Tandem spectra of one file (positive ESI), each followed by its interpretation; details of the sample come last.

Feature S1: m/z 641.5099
399.284 34 C21H39N2O5+
398.346 6
395.289 7 C22H39N2O4+
381.274 52 C21H37N2O4+
312.252 19 C18H34NO3+
311.293 8 C20H39O2+
284.266 54
283.262 100 C18H35O2+
266.247 5 C17H32NO+
255.230 9 C16H31O2+
237.221 12 C16H29O+
159.076 8 C6H11N2O3+
145.060 80 C5H9N2O3+
115.086 12 C5H11N2O+
ID: [M+H]+ of C36H68N2O7; a weak lead is Topostin D (D640), CCCCCCCCCCCCCC(CC(=O)NCC(=O)NC(CO)C(=O)O)OC(=O)CCCCCCCCCCCC(C)C or something close to it. Likely class: Carboxylic acids and derivatives. Estimated probability 0.52. Retention time: 12.5 min.

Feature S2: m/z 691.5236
691.520 100 precursor
674.501 1
673.504 3
604.484 1
450.299 13
449.296 61 C23H42N2NaO5+
436.283 2
435.280 9 C22H40N2NaO5+
431.286 2
409.339 1
311.292 3 C20H39O2+
309.277 22 C20H37O2+
307.260 2
115.086 2
ID: Ion C38H72N2NaO7+, likely [M+Na]+ of C38H72N2O7; structure open. Estimated probability 0.89. Retention time: 13.5 min.
Possible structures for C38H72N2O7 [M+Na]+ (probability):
  CC(C)CCCCCCCCCCCC(=O)OC(CCCCCCCCCCCC(C)C)CC(=O)NCCC(=O)NC(CO)C(=O)O: 10%
  COC(=O)C(CO)NC(=O)CNC(=O)CC(CCCCCCCCCCCC(C)C)OC(=O)CCCCCCCCCCCC(C)C (in silico): 10%
  CC(C)CCCCCCCCCCCC(=O)OC(CCCCCCCCCCCC(C)C)CC(=O)NCC(=O)NC(C(=O)O)C(C)O: 4%
  CC(C)CCCCCCCCCCCCC(CC(=O)NCC(=O)NC(CO)C(=O)O)OC(=O)CCCCCCCCCCCC(C)C (in silico): 3%
  other: 73%

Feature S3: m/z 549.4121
549.410 100 precursor
406.296 2
405.296 38 C23H42NaO4+
377.265 4 C21H38NaO4+
365.265 18 C20H38NaO4+
337.234 14 C18H34NaO4+
135.116 1
123.116 1
121.100 1
109.100 2 C8H13+
97.100 1
95.085 3 C7H11+
83.085 1
81.069 2 C6H9+
ID: Ion C31H58NaO6+, likely [M+Na]+ of C31H58O6; structure open. Likely class: Glycerolipids. Estimated probability 0.80. Retention time: 12.7 min.

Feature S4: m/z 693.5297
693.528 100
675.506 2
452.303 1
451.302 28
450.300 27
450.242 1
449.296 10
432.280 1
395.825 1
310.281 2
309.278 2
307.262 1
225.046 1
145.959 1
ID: Ion C38H72N2NaO7+, likely [M+Na]+ of C38H72N2O7; structure open. What was isolated is the M+2 isotope of that ion. Estimated probability 0.77. Retention time: 13.3 min.

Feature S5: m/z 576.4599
576.458 100 precursor
562.215 1
517.218 1
405.221 1
362.265 1 C20H37NNaO3+
349.253 3
348.250 20 C19H35NNaO3+
335.237 2
334.234 13 C18H33NNaO3+
297.238 1
109.101 1
95.085 1 C7H11+
ID: Ion C33H63NNaO5+, likely [M+Na]+ of C33H63NO5; structure open. Likely class: Carboxylic acids and derivatives. Estimated probability 0.96. Retention time: 13.3 min.
Possible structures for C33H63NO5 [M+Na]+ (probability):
  CC(C)CCCCCCCCCCCC(CC(=O)NCC(=O)O)OC(=O)CCCCCCCCCCC(C)C: 19%
  2-(9-tetradecanoyloxyheptadecanoylamino)acetic acid, CCCCCCCCCCCCCC(=O)OC(CCCCCCCC)CCCCCCCC(=O)NCC(=O)O: 9%
  CCCCCCCCCCCCCC(=O)OC(CCCCCCCCCCCC(C)C)CC(=O)NCC(=O)O: 4%
  other: 68%

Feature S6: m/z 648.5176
648.515 100 precursor
364.272 2
363.268 21
362.265 86 C20H37NNaO3+
309.272 2
309.243 2
297.277 1
84.080 1
ID: Best ion formula, uncertain: C37H71NNaO6+. Estimated probability 0.52. Retention time: 13.8 min.

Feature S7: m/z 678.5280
678.525 100 precursor
661.519 1
660.514 2
394.282 1
393.279 20
392.276 85 C21H39NNaO4+
374.266 3
309.239 1
ID: Ion C38H73NNaO7+, likely [M+Na]+ of C38H73NO7; structure open. Estimated probability 0.77. Retention time: 13.5 min.

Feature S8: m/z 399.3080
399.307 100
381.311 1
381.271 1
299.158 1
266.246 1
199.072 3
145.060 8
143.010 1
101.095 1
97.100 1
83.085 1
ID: Small ions: 145.060 C5H9N2O3+, 101.095 C6H13O+, 83.085 C6H11+. No confident formula. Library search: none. Retention time: 12.4 min.

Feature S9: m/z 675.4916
675.488 100 precursor
658.486 2
657.477 5 C37H66N2NaO6+ (loss of H2O)
613.487 1
589.462 5
588.457 19 C34H63NNaO5+ (loss of C3H5NO2)
570.447 4 C34H61NNaO4+
542.455 3 C35H60NO3+
449.298 2
436.284 8
435.281 46 C22H40N2NaO5+
417.271 3 C22H38N2NaO4+
348.249 5 C19H35NNaO3+
128.031 7 C3H7NNaO3+
ID: [M+Na]+ of C37H68N2O7; a weak lead is CC(C)CCCCCCCC=CCCC(=O)OC(CCCCCCCCCCCC(C)C)CC(=O)NCC(=O)NC(CO)C(=O)O or something close to it. Likely class: Carboxylic acids and derivatives. Estimated probability 0.52. Retention time: 12.3 min.
Possible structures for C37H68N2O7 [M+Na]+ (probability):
  CC(C)CCCCCCCC=CCCC(=O)OC(CCCCCCCCCCCC(C)C)CC(=O)NCC(=O)NC(CO)C(=O)O: 41%
  CCCCCC=CCCCCCCCC(=O)OC(CCCCCCCC)CCCCCCCC(=O)NCC(=O)NC(CO)C(=O)O: 10%
  CCCCCC=CCCCCCCCC(=O)OC(CCCCCCC)CCCCCCCCC(=O)NCC(=O)NC(CO)C(=O)O (in silico): 4%
  other: 45%

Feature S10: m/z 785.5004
767.463 2
582.312 31
581.308 100 C35H41N4O4+
580.301 43 C35H40N4O4+•
564.303 5
563.300 16 C35H39N4O3+
553.309 2
538.281 3
537.282 14 C33H37N4O3+
536.278 2
508.276 1
493.257 2
424.073 1
119.882 1
ID: Ion C50H65N4O4+, likely [M+H]+ of C50H64N4O4; structure open. Likely class: Tetrapyrroles and derivatives. Estimated probability 0.74. Retention time: 12.8 min.
Possible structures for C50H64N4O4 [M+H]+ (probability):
  CCCC1=C(C)c2cc3nc(cc4[nH]c(c5c6[nH]c(cc1n2)c(CC)c6C(O)=C5)C(CCC(=O)OCC=C(C)CCC=C(C)CCC=C(C)C)C4C)C(C)=C3C(C)O: 26%
  CCC1=C(C)c2cc3[nH]c(c(C)c4nc(c5c6[nH]c(cc1n2)c(CC)c6C(=O)C5)C(CCC(=O)OCC=C(C)CCC=C(C)CCC=C(C)C)C4C)c(C)c3C(C)O: 24%
  CC(C)=CCCC(C)=CCCC(C)=CCOC(=O)CCC1c2nc(cc3[nH]c(cc4nc(cc5[nH]c6c2CC(=O)c6c5C)C(CC(C)C)=C4C)c(C(C)O)c3C)C1C: 7%
  other: 43%

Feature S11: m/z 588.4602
588.457 100 precursor
362.266 1
350.256 1
349.253 8
348.250 37 C19H35NNaO3+
ID: Ion C34H63NNaO5+, likely [M+Na]+ of C34H63NO5; structure open. Likely class: Carboxylic acids and derivatives. Estimated probability 0.98. Retention time: 13.1 min.
Possible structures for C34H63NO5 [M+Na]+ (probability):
  CC(C)CCCCCCCC=CCCC(=O)OC(CCCCCCCCCCCC(C)C)CC(=O)NCC(=O)O: 30%
  CCCCCC=CCCCCCCCC(=O)OC(CCCCCCCC)CCCCCCCC(=O)NCC(=O)O: 14%
  2-[9-[(Z)-tetradec-9-enoyl]oxyoctadecanoylamino]acetic acid, CCCCC=CCCCCCCCC(=O)OC(CCCCCCCCC)CCCCCCCC(=O)NCC(=O)O: 3%
  other: 53%

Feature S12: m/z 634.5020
634.499 100 precursor
363.268 9
362.265 47 C20H37NNaO3+
349.253 5
348.249 29 C19H35NNaO3+
309.276 1
309.239 1
307.261 1
295.222 1
283.263 1
159.074 1
ID: Ion C36H69NNaO6+, likely [M+Na]+ of C36H69NO6; structure open. Likely class: Carboxylic acids and derivatives. This scan alone may not settle the call. Estimated probability 0.76. Retention time: 13.3 min.
Possible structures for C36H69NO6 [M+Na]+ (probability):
  CC(C)CCCCCCCCCCCC(O)CC(=O)OC(CCCCCCCCCCCC(C)C)CC(=O)NCC(=O)O: 36%
  other: 64%

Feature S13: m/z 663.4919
663.489 100 precursor
646.484 3
645.477 5 C36H66N2NaO6+ (loss of H2O)
577.460 8
576.457 20 C33H63NNaO5+ (loss of C3H5NO2)
558.448 3
435.281 7 C22H40N2NaO5+
422.269 8
421.265 31 C21H38N2NaO5+
403.254 2 C21H36N2NaO4+
334.234 3 C18H33NNaO3+
311.293 4 C20H39O2+
309.277 5 C20H37O2+
128.031 7 C3H7NNaO3+
ID: [M+Na]+ of C36H68N2O7; a weak lead is Topostin D (D640), CCCCCCCCCCCCCC(CC(=O)NCC(=O)NC(CO)C(=O)O)OC(=O)CCCCCCCCCCCC(C)C or something close to it. Likely class: Carboxylic acids and derivatives. Estimated probability 0.52. Retention time: 12.4 min.
Possible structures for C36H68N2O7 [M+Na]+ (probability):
  CC(C)CCCCCCCCCCCC(=O)OC(CCCCCCCCCCC(C)C)CC(=O)NCC(=O)NC(CO)C(=O)O: 30%
  Topostin D (D640), CCCCCCCCCCCCCC(CC(=O)NCC(=O)NC(CO)C(=O)O)OC(=O)CCCCCCCCCCCC(C)C: 11%
  NAGlySer 15:0/16:0, CCCCCCCCCCCCCCC(=O)OC(CCCCCCCC)CCCCCCC(=O)NCC(=O)NC(CO)C(=O)O: 4%
  CC(C)CCCCCCCCCCCC(CC(=O)NCC(=O)NC(CO)C(=O)O)OC(=O)CCCCCCCCCCC(C)C (in silico): 3%
  other: 52%

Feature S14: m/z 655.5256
413.299 51 C22H41N2O5+
395.288 79 C22H39N2O4+
326.267 11 C19H36NO3+
312.252 22 C18H34NO3+
308.256 6 C19H34NO2+
283.261 6 C18H35O2+
280.262 8 C18H34NO+
251.235 4 C17H31O+
233.226 6 C17H29+
187.070 4
159.076 25 C6H11N2O3+
145.060 100 C5H9N2O3+
120.065 4 C4H10NO3+
106.049 6 C3H8NO3+
ID: Ion C37H71N2O7+, likely [M+H]+ of C37H70N2O7; structure open. Likely class: Carboxylic acids and derivatives. Estimated probability 0.99. Retention time: 12.8 min.
Possible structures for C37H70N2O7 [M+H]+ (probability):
  CC(C)CCCCCCCCCCCC(=O)OC(CCCCCCCCCCCC(C)C)CC(=O)NCC(=O)NC(CO)C(=O)O: 30%
  NAGlySer 15:0/17:0, CCCCCCCCCCCCCCC(=O)OC(CCCCCCCC)CCCCCCCC(=O)NCC(=O)NC(CO)C(=O)O: 13%
  other: 57%

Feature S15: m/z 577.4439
577.442 100 precursor
447.305 2 C25H44NaO5+
434.332 3
433.327 35 C25H46NaO4+
405.296 5 C23H42NaO4+
405.223 4
393.297 2 C24H41O4+
377.270 1
366.269 2
365.265 32 C20H38NaO4+
337.235 3 C20H33O4+
195.099 1
183.057 1
109.101 1
ID: Ion C33H62NaO6+, likely [M+Na]+ of C33H62O6; structure open. Likely class: Glycerolipids. Estimated probability 0.75. Retention time: 13.8 min.

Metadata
Source given for the study: environmental samples
Acquired on: LTQ Orbitrap Elite
Latitude and longitude as deposited: 32.55 N, 117.08 W
Site: Tijuana River
Method: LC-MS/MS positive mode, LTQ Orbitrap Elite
Extract: PPL solid-phase extraction
Material: seawater or river water
Setting: river water (Tijuana River)
Dataset: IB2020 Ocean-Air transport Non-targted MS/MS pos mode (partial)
